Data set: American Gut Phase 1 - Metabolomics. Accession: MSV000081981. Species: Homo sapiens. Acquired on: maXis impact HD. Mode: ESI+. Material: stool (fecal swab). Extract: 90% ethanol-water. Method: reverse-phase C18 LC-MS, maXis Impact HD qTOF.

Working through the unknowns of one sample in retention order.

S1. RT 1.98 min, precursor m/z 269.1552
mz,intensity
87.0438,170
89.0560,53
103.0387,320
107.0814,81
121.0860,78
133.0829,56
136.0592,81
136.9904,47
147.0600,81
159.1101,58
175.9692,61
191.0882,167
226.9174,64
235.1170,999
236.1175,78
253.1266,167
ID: Fragments with one fitting formula: 87.0438 C4H7O2+.

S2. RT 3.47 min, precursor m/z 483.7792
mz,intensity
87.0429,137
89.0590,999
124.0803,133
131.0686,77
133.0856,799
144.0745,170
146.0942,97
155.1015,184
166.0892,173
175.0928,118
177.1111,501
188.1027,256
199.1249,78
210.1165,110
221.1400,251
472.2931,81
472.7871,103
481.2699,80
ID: Fragments with one fitting formula: 89.0590 C4H9O2+, 87.0429 C4H7O2+. Possible markers: 89.0590 (polyethylene glycol unit).

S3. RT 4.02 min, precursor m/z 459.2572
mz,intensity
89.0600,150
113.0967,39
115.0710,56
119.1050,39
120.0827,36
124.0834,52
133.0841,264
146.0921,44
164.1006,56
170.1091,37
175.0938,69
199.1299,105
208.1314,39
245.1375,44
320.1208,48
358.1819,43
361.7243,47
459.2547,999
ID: Fragments with one fitting formula: 113.0967 C7H13O+, 89.0600 C4H9O2+. Possible markers: 89.0600 (polyethylene glycol unit).

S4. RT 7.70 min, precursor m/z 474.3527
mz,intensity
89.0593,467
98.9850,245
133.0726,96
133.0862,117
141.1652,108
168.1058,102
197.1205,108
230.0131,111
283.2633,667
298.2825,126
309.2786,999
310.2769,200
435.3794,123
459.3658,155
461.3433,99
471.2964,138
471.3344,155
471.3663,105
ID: Fragments with one fitting formula: 133.0862 C6H13O3+, 89.0593 C4H9O2+. Possible markers: 89.0593 (polyethylene glycol unit).

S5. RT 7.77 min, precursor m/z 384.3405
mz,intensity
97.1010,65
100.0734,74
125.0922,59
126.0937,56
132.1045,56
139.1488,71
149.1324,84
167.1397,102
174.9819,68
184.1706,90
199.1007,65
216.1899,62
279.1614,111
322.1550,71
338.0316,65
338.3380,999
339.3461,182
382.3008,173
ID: Fragments with one fitting formula: 149.1324 C11H17+, 139.1488 C10H19+, 97.1010 C7H13+.

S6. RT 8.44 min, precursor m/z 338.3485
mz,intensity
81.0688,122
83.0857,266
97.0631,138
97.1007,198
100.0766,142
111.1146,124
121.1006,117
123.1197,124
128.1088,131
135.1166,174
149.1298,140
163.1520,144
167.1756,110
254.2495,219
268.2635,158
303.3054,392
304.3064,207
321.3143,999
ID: Fragments with one fitting formula: 135.1166 C10H15+, 121.1006 C9H13+, 97.1007 C7H13+, 83.0857 C6H11+.

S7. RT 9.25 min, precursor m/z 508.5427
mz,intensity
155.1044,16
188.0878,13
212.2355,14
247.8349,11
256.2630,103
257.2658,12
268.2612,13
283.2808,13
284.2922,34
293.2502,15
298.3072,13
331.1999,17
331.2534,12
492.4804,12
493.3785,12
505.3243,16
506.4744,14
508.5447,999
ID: Ion formula probably C34H70NO+.
